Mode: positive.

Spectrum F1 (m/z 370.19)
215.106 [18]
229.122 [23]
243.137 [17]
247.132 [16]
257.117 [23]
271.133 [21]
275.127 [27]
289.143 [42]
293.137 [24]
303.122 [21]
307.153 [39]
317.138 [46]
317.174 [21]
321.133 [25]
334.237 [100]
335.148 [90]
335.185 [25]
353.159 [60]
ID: Reads as calcium adduct ion (CaC17H32NO5+). Observed at 355 s.

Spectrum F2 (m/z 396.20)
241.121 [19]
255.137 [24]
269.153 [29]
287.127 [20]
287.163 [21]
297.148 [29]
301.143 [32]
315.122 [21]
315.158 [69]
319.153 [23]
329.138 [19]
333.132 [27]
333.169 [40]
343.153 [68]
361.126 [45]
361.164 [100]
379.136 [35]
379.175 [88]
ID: No annotation. Observed at 356 s.

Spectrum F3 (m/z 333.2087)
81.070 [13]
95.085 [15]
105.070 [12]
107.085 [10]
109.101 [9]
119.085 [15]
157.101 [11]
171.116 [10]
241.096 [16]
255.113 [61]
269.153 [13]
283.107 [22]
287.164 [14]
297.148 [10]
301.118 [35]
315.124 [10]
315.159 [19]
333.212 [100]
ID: Reads as calcium adduct ion (CaC17H31N3O+). Observed at 356 s.

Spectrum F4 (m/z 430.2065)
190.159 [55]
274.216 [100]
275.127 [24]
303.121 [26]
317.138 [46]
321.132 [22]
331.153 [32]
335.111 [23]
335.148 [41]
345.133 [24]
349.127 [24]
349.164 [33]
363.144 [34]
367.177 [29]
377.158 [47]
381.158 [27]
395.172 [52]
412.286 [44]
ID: No confident match or formula. Observed at 357 s.

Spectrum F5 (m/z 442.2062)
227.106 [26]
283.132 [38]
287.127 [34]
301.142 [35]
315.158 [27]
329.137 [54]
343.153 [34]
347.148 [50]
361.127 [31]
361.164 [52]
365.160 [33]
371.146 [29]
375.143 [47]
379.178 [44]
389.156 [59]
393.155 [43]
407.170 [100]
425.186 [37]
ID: Not annotated. Observed at 358 s.

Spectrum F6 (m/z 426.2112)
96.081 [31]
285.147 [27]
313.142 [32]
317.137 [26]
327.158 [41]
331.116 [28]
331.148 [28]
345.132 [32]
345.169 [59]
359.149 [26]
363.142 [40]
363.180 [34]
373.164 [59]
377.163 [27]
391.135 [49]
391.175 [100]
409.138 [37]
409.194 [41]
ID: Fragments with one fitting formula: 96.081 C6H10N+. Observed at 359 s.

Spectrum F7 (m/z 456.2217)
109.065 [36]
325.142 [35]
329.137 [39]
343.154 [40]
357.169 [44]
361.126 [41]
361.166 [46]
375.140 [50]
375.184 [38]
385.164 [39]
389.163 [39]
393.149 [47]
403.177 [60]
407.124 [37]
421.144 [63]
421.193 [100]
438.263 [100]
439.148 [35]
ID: Fragments with one fitting formula: 109.065 C7H9O+. Observed at 360 s.

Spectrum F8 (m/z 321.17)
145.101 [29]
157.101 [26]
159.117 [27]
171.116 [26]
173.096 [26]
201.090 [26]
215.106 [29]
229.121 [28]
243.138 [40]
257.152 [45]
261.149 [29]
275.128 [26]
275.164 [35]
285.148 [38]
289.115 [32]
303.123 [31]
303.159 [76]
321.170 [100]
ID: Fragments with one fitting formula: 171.116 C13H15+, 159.117 C12H15+, 157.101 C12H13+. Observed at 360 s.

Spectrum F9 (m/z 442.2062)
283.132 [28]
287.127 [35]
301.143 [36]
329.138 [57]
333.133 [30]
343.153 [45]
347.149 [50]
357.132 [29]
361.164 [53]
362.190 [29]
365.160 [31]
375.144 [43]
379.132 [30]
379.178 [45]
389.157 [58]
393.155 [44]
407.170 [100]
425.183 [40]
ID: Not annotated. Observed at 364 s.

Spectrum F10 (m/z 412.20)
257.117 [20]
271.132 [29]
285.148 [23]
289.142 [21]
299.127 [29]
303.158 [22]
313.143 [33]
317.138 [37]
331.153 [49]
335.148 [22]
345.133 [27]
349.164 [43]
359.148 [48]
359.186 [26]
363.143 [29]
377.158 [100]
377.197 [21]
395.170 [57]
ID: No confident match or formula. Observed at 365 s.

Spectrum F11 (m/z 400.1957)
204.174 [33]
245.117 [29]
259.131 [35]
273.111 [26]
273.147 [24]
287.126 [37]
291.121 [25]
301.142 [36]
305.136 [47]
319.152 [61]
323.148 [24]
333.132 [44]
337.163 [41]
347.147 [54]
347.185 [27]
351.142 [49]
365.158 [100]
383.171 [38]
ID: Not annotated. Observed at 366 s.

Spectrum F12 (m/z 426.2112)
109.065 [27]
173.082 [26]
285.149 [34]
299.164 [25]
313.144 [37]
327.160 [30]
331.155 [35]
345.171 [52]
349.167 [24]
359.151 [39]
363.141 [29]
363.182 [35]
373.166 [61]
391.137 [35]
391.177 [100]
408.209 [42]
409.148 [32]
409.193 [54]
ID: Fragments with one fitting formula: 173.082 C9H9N4+, 109.065 C7H9O+. Observed at 367 s.

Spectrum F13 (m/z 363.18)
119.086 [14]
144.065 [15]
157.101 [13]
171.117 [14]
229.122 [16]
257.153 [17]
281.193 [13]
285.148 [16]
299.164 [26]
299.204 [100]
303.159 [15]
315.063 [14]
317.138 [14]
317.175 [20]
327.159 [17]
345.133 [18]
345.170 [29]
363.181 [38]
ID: Fragments with one fitting formula: 171.117 C13H15+, 157.101 C12H13+, 144.065 C6H10NO3+, 119.086 C9H11+. Observed at 367 s.

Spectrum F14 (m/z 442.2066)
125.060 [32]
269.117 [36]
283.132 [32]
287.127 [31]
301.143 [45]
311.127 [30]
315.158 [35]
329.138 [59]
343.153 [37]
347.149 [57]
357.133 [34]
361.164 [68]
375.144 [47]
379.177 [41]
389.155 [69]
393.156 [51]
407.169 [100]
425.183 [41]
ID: Fragments with one fitting formula: 125.060 C7H9O2+. Observed at 370 s.

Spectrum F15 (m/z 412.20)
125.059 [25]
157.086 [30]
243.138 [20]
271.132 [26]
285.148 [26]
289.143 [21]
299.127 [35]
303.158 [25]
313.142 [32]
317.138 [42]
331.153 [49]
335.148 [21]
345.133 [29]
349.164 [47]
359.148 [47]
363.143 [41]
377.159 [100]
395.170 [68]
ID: Fragments with one fitting formula: 157.086 C8H13O3+, 125.059 C7H9O2+. Observed at 371 s.
